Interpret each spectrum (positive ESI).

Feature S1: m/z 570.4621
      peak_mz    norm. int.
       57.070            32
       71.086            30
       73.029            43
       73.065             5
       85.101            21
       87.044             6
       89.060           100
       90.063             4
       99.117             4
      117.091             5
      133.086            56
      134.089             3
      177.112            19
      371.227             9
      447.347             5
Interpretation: Tentatively CCCCCCCCCCCCCOCCOCCOCCOCCOCCOCCOCCOCCO or a related isomer (C29H60O9, [M+NH4]+). Class: Organooxygen compounds. tR 329 s.
Annotated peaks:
- 57.070 C4H9+
- 71.086 C5H11+
- 73.029 C3H5O2+
- 73.065 C4H9O+
- 85.101 C6H13+
- 87.044 C4H7O2+
- 89.060 C4H9O2+
- 99.117 C7H15+
- 117.091 C6H13O2+
- 133.086 C6H13O3+
- 177.112 C8H17O4+
- 371.227 C16H35O9+
Structure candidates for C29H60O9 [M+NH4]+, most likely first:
- CCCCCCCCCCCCCOCCOCCOCCOCCOCCOCCOCCOCCO: 0.54
- CC(C)CCCCCCCCCCOCCOCCOCCOCCOCCOCCOCCOCCO: 0.05
- CCCCCCCCCCCC(C)OCCOCCOCCOCCOCCOCCOCCOCCO: 0.04
- other: 0.37

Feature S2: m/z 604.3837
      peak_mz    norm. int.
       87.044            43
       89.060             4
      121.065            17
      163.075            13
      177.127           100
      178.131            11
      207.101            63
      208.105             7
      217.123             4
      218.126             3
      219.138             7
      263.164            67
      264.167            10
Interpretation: [M+NH4]+ of C34H50O8, probably Cc1cc(CCC(=O)OCCOCCOCCOC(=O)CCc2cc(C)c(O)c(C(C)(C)C)c2)cc(C(C)(C)C)c1O. Class: Benzene and substituted derivatives. tR 331 s.
Annotated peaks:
- 87.044 C4H7O2+
- 121.065 C8H9O+
- 163.075 C10H11O2+
- 177.127 C12H17O+ from *Cc1cc(C)c(O)c(C(C)(C)C)c1
- 207.101 C12H15O3+
- 219.138 C14H19O2+ from *C(=O)CCc1cc(C)c(O)c(C(C)(C)C)c1
- 263.164 C16H23O3+ from *CCOC(=O)CCc1cc(C)c(O)c(C(C)(C)C)c1
Structure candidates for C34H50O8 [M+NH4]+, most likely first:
- Cc1cc(CCC(=O)OCCOCCOCCOC(=O)CCc2cc(C)c(O)c(C(C)(C)C)c2)cc(C(C)(C)C)c1O: 0.85
- other: 0.15

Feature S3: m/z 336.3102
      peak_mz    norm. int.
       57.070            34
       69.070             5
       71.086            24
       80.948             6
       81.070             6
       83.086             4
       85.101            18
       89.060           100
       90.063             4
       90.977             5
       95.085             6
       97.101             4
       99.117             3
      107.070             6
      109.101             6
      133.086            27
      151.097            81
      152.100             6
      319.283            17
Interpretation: [M+NH4]+ of C18H38O4; probably Triethylene Glycol Monododecyl Ether, CCCCCCCCCCCCOCCOCCOCCO or a near isomer. Class: Organooxygen compounds. tR 331 s.
Annotated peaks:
- 57.070 C4H9+
- 69.070 C5H9+
- 71.086 C5H11+
- 81.070 C6H9+
- 85.101 C6H13+
- 95.085 C7H11+
- 97.101 C7H13+
- 107.070 C4H11O3+
- 109.101 C8H13+
- 151.097 C6H15O4+
- 319.283 C18H39O4+ (loss of NH3)
Structure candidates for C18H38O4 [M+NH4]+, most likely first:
- Triethylene Glycol Monododecyl Ether, CCCCCCCCCCCCOCCOCCOCCO: 0.79
- 2-[2-[2-(10-methylundecoxy)ethoxy]ethoxy]ethanol, CC(C)CCCCCCCCCOCCOCCOCCO: 0.03
- other: 0.18

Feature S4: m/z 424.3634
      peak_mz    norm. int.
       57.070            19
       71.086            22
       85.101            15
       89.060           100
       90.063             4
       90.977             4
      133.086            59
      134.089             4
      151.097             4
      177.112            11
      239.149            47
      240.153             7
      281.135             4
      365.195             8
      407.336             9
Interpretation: Tentatively Laureth-5, CCCCCCCCCCCCOCCOCCOCCOCCOCCO or a related isomer (C22H46O6, [M+NH4]+). tR 328 s.
Annotated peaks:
- 57.070 C4H9+
- 71.086 C5H11+
- 85.101 C6H13+
- 151.097 C6H15O4+
- 239.149 C10H23O6+
- 407.336 C22H47O6+ (loss of NH3)
Structure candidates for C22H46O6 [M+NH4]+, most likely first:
- Laureth-5, CCCCCCCCCCCCOCCOCCOCCOCCOCCO: 0.68
- CCCCCC(C)CCCCCOCCOCCOCCOCCOCCO: 0.07
- CCCCCCCCC(C)CCOCCOCCOCCOCCOCCO: 0.06
- CCCCCCC(C)CCCCOCCOCCOCCOCCOCCO: 0.03
- other: 0.16

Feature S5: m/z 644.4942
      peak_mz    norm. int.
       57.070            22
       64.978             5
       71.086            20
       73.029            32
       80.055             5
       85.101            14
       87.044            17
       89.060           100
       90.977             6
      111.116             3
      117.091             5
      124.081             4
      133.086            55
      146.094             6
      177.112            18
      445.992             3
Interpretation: Tentatively CCCCCCCCCCCCOCCOCCOCCOCCOCCOCCOCCOCCOCCOCCO or a related isomer (C32H66O11, [M+NH4]+). Class: Organooxygen compounds. tR 328 s.
Annotated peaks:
- 57.070 C4H9+
- 71.086 C5H11+
- 73.029 C3H5O2+
- 85.101 C6H13+
- 87.044 C4H7O2+
- 89.060 C4H9O2+
- 117.091 C6H13O2+
- 133.086 C6H13O3+
- 177.112 C8H17O4+
Structure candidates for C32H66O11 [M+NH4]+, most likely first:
- CCCCCCCCCCCCOCCOCCOCCOCCOCCOCCOCCOCCOCCOCCO: 0.51
- other: 0.49

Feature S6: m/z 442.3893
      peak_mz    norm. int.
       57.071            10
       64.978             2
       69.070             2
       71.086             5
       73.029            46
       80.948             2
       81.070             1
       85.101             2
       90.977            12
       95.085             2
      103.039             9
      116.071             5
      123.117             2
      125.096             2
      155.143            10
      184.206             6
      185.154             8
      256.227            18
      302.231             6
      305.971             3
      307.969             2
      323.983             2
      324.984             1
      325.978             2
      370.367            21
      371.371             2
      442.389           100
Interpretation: Formula candidates: C26H52NO4+ (76% of fragment height). Under C26H52NO4+: fragment formulas: 370.367 C23H48NO2+, 302.231 C16H32NO4+, 256.227 C15H30NO2+, 185.154 C11H21O2+, 184.206 C12H26N+, 155.143 C10H19O+, 123.117 C9H15+, 116.071 C5H10NO2+, 103.039 C4H7O3+, 85.101 C6H13+, 73.029 C3H5O2+, 71.086 C5H11+, 57.071 C4H9+. tR 331 s.

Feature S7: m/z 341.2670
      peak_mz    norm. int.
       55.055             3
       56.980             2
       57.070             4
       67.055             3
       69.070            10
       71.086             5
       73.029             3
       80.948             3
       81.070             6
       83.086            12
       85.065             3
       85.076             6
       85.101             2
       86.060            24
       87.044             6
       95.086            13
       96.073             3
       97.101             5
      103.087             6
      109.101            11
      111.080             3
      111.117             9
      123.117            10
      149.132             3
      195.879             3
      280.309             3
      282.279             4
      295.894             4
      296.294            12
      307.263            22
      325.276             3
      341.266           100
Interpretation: The ion is C18H38NaO4+. This ion alone may not settle the call. tR 331 s.
Annotated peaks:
- 55.055 C4H7+
- 57.070 C4H9+
- 67.055 C5H7+
- 69.070 C5H9+
- 71.086 C5H11+
- 73.029 C3H5O2+
- 81.070 C6H9+
- 83.086 C6H11+
- 85.065 C5H9O+
- 85.101 C6H13+
- 87.044 C4H7O2+
- 95.086 C7H11+
- 97.101 C7H13+
- 109.101 C8H13+
- 111.080 C7H11O+
- 111.117 C8H15+
- 123.117 C9H15+
- 149.132 C11H17+
- 341.266 precursor

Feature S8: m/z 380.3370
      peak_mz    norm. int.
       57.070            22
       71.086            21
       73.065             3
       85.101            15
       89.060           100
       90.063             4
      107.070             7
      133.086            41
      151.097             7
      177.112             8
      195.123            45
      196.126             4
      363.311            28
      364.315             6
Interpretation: [M+NH4]+ of C20H42O5; probably 3,6,9,12-Tetraoxatetracosan-1-ol, CCCCCCCCCCCCOCCOCCOCCOCCO or a near isomer. Class: Organooxygen compounds. tR 330 s.
Annotated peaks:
- 57.070 C4H9+
- 71.086 C5H11+
- 85.101 C6H13+
- 107.070 C4H11O3+
- 151.097 C6H15O4+
- 195.123 C8H19O5+
- 363.311 C20H43O5+ (loss of NH3)
Structure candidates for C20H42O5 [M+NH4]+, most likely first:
- 3,6,9,12-Tetraoxatetracosan-1-ol, CCCCCCCCCCCCOCCOCCOCCOCCO: 0.76
- 2-[2-[2-[2-(9-methylundecoxy)ethoxy]ethoxy]ethoxy]ethanol, CCC(C)CCCCCCCCOCCOCCOCCOCCO: 0.03
- 2-[2-[2-[2-(10-methylundecoxy)ethoxy]ethoxy]ethoxy]ethanol, CC(C)CCCCCCCCCOCCOCCOCCOCCO: 0.03
- other: 0.18

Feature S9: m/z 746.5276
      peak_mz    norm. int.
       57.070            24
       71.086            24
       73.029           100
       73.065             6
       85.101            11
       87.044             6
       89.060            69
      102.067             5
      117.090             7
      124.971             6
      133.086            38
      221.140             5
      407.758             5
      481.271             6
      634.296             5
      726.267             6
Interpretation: Likely formula C36H72O14 ([M+NH4]+, ion C36H76NO14+). This scan alone may not settle the call. tR 328 s.
Annotated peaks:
- 57.070 C4H9+
- 71.086 C5H11+
- 73.029 C3H5O2+
- 73.065 C4H9O+
- 85.101 C6H13+
- 87.044 C4H7O2+
- 89.060 C4H9O2+
- 117.090 C6H13O2+
- 124.971 CHO7+
- 133.086 C6H13O3+
- 221.140 C10H21O5+
Structure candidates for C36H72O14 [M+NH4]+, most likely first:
- CCCCCCCCCCCC(=O)OCCOCCOCCOCCOCCOCCOCCOCCOCCOCCOCCOCCO: 0.50
- other: 0.50

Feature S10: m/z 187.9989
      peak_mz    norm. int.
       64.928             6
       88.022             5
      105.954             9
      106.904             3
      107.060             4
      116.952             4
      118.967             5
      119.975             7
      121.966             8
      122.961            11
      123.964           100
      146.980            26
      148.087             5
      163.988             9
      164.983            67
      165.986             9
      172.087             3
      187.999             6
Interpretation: Reads as inorganic or metal-containing ion. tR 330 s.

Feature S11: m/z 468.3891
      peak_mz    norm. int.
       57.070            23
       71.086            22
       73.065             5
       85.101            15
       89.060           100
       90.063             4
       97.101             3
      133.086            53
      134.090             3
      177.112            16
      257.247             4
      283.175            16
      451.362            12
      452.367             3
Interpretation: Tentatively Hexaethylene glycol monododecyl ether, CCCCCCCCCCCCOCCOCCOCCOCCOCCOCCO or a related isomer (C24H50O7, [M+NH4]+). Class: Organooxygen compounds. tR 329 s.
Annotated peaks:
- 57.070 C4H9+
- 71.086 C5H11+
- 73.065 C4H9O+
- 85.101 C6H13+
- 283.175 C12H27O7+
- 451.362 C24H51O7+ (loss of NH3)
Structure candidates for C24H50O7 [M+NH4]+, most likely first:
- Hexaethylene glycol monododecyl ether, CCCCCCCCCCCCOCCOCCOCCOCCOCCOCCO: 0.57
- other: 0.43

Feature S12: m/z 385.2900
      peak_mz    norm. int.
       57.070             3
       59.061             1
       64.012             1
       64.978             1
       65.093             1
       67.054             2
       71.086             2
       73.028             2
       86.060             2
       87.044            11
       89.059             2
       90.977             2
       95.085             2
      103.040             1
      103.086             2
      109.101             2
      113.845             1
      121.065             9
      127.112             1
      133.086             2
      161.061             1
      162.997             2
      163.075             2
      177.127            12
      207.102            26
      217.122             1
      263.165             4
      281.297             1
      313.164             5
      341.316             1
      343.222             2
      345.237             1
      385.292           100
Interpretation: The ion is C20H42NaO5+. This ion alone may not settle the call. tR 330 s.

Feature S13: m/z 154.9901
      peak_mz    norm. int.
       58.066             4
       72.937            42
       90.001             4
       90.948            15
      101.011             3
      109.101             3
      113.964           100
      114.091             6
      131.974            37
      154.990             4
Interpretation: Reads as inorganic or metal-containing ion. tR 330 s.

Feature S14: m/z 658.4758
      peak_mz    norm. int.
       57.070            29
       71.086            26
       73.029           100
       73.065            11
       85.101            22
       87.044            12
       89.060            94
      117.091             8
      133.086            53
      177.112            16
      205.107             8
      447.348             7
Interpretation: Best ion formula, uncertain: C32H68NO12+. tR 328 s.
Annotated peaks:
- 57.070 C4H9+
- 71.086 C5H11+
- 73.029 C3H5O2+
- 73.065 C4H9O+
- 85.101 C6H13+
- 87.044 C4H7O2+
- 89.060 C4H9O2+
- 117.091 C6H13O2+
- 133.086 C6H13O3+
- 177.112 C8H17O4+
- 205.107 C9H17O5+
Structure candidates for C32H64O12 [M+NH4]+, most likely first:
- CCCCCCCCCCOCCOCCOCCOCCOCCOCCOCCOCCOCCOCCC(=O)OC: 0.05
- CCCCCCCCCCOCCOCCOCCOCCOCCOCCOCCOCCOCCOCCOC(C)=O: 0.05
- other: 0.90

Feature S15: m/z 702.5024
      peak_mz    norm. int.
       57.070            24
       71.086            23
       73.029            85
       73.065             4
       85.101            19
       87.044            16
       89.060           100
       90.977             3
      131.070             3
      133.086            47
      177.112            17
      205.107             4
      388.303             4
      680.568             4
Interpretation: Likely formula C34H68O13 ([M+NH4]+, ion C34H72NO13+). tR 329 s.
Annotated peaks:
- 57.070 C4H9+
- 71.086 C5H11+
- 73.029 C3H5O2+
- 73.065 C4H9O+
- 85.101 C6H13+
- 87.044 C4H7O2+
- 89.060 C4H9O2+
- 133.086 C6H13O3+
- 177.112 C8H17O4+
- 205.107 C9H17O5+
Structure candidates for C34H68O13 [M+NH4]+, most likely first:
- CCCCCCCCCCOCCOCCOCCOCCOCCOCCOCCOCCOCCOCCOCCOC(C)=O: 0.06
- CCCCCCCCCCOCCOCCOCCOCCOCCOCCOCCOCCOCCOCCOCCC(=O)OC: 0.04
- other: 0.90

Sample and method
Instrument: Q Exactive
Preparation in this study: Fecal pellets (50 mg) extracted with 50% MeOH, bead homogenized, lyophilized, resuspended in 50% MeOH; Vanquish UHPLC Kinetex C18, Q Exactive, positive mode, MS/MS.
Run type: standard
Material: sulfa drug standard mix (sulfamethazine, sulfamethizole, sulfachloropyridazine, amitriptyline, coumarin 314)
Project: ONR RatStudy
